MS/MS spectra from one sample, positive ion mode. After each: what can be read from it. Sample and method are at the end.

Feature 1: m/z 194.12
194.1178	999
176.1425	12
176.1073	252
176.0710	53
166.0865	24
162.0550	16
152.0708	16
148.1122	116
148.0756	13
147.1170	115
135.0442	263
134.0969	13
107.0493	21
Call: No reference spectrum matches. No formula scored well. Retention time: 2.1 min.

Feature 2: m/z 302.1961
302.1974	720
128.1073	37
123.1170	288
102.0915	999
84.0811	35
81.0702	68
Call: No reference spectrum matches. No formula scored well. Small ions: 123.1170 C9H15+, 102.0915 C5H12NO+, 81.0702 C6H9+. Retention time: 2.1 min.

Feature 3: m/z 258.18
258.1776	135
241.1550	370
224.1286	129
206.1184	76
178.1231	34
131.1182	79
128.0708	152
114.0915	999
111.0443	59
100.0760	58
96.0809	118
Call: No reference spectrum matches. No formula scored well. Small ions: 131.1182 C6H15N2O+, 128.0708 C6H10NO2+, 114.0915 C6H12NO+, 111.0443 C6H7O2+, 100.0760 C5H10NO+, 96.0809 C6H10N+. Retention time: 2.1 min.

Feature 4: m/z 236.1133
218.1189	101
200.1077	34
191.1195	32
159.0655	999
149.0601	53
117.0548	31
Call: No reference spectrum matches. No formula scored well. Small ions: 159.0655 C7H11O4+. Retention time: 2.1 min.

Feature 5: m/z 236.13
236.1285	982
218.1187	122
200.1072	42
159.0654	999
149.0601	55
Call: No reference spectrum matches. No formula scored well. Retention time: 2.1 min.

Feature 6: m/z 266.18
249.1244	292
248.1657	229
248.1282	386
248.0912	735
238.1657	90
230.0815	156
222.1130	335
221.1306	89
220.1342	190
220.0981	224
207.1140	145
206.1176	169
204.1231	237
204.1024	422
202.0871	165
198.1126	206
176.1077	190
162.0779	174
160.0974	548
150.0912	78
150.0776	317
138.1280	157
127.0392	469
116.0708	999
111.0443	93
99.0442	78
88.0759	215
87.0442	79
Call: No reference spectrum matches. No formula scored well. Small ions: 88.0759 C4H10NO+. Retention time: 2.1 min.

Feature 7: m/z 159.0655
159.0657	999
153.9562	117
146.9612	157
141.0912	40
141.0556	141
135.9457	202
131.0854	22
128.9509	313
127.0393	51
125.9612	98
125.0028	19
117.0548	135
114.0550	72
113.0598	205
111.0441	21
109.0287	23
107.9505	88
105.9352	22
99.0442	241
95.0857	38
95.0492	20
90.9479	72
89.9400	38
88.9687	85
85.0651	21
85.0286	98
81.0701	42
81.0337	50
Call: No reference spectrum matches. No formula scored well. Small ions: 127.0393 C6H7O3+, 117.0548 C5H9O3+, 114.0550 C5H8NO2+, 113.0598 C6H9O2+, 111.0441 C6H7O2+, 99.0442 C5H7O2+, 95.0492 C6H7O+, 85.0651 C5H9O+, 85.0286 C4H5O2+, 81.0701 C6H9+, 81.0337 C5H5O+. Retention time: 2.2 min.

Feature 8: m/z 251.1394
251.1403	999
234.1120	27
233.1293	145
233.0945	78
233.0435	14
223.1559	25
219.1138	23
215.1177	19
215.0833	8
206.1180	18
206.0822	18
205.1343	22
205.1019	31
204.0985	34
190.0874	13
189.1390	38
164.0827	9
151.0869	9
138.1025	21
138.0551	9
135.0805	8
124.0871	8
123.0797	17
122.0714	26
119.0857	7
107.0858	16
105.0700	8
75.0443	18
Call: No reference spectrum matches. No formula scored well. Small ions: 151.0869 C8H11N2O+, 138.0551 C7H8NO2+, 135.0805 C9H11O+, 119.0857 C9H11+, 107.0858 C8H11+, 105.0700 C8H9+, 75.0443 C3H7O2+. Retention time: 2.2 min.

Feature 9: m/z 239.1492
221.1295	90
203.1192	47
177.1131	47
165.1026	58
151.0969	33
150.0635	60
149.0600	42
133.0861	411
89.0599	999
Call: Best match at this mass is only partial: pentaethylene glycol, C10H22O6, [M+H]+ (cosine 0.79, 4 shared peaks). No formula scored well. Small ions: 165.1026 C9H13N2O+, 133.0861 C6H13O3+, 89.0599 C4H9O2+. Retention time: 2.2 min.

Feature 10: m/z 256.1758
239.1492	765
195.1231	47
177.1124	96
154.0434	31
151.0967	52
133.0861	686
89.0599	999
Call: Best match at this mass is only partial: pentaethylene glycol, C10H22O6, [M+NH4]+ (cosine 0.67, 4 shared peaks). No formula scored well. Small ions: 151.0967 C6H15O4+. Retention time: 2.2 min.

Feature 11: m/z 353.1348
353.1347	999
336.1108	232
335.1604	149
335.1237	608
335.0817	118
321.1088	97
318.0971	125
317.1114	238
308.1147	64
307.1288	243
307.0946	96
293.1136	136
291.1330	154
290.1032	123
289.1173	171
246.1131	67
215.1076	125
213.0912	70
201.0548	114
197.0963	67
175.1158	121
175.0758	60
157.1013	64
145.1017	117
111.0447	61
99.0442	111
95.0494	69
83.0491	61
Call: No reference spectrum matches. No formula scored well. Small ions: 157.1013 C12H13+, 145.1017 C11H13+, 111.0447 C6H7O2+, 99.0442 C5H7O2+, 95.0494 C6H7O+, 83.0491 C5H7O+. Retention time: 2.2 min.

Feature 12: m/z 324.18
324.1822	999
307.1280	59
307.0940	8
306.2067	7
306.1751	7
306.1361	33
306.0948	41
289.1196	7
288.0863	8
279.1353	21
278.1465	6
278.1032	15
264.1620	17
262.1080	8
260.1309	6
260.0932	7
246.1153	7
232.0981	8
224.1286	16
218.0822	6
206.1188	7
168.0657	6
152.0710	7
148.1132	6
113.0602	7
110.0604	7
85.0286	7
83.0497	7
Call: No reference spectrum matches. No formula scored well. Small ions: 168.0657 C8H10NO3+, 152.0710 C8H10NO2+, 113.0602 C6H9O2+, 110.0604 C6H8NO+, 85.0286 C4H5O2+, 83.0497 C5H7O+. Retention time: 2.3 min.

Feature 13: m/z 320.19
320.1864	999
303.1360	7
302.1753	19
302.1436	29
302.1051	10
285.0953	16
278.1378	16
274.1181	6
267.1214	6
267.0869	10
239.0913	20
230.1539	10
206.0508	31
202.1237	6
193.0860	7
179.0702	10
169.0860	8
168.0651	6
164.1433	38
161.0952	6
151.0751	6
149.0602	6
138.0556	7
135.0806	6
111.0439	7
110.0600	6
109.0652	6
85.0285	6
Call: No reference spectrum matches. No formula scored well. Small ions: 164.1433 C11H18N+, 111.0439 C6H7O2+, 110.0600 C6H8NO+, 109.0652 C7H9O+, 85.0285 C4H5O2+. Retention time: 2.3 min.

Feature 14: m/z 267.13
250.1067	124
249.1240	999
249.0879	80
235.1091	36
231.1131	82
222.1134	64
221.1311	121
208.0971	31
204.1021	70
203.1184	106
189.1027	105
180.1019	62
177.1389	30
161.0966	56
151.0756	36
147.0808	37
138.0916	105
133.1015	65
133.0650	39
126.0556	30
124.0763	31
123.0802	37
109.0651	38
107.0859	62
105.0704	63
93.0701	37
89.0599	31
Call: Probably not a sample metabolite as such: calcium adduct ion, CaC10H27O3S+. (p = 0.51). Retention time: 2.3 min.

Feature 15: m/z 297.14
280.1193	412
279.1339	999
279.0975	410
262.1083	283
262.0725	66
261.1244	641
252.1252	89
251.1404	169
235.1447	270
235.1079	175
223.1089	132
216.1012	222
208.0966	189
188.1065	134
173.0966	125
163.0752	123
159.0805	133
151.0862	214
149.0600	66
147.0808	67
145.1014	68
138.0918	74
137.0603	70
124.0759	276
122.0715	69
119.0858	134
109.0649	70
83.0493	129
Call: Probably not a sample metabolite as such: calcium adduct ion, CaC9H27N3O3S+. (p = 0.55). Retention time: 2.3 min.

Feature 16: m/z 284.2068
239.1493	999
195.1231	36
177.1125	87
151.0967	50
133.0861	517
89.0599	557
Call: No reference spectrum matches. No formula scored well. Retention time: 2.3 min.

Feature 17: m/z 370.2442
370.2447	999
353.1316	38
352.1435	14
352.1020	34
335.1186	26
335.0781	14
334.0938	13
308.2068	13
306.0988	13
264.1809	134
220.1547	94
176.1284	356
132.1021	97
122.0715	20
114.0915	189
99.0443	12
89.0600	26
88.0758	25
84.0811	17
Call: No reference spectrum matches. No formula scored well. Small ions: 132.1021 C6H14NO2+, 122.0715 C6H8N3+, 114.0915 C6H12NO+, 89.0600 C4H9O2+, 88.0758 C4H10NO+. Retention time: 2.4 min.

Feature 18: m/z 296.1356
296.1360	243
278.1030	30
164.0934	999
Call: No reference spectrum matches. No formula scored well. Small ions: 164.0934 C7H10N5+. Retention time: 2.4 min.

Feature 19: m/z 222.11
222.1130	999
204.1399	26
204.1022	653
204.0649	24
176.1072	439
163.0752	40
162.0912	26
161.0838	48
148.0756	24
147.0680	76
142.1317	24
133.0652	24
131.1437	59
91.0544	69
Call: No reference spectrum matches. No formula scored well. Retention time: 2.4 min.

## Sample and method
Source given for the study: environmental samples
Acquired on: Q Exactive
Preparation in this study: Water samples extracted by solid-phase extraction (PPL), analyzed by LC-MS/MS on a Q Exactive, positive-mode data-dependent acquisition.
This injection: setting: coral reef, Moorea; material: reef seawater dissolved organic matter (PPL extract); extract: solid-phase extraction (PPL)
Title: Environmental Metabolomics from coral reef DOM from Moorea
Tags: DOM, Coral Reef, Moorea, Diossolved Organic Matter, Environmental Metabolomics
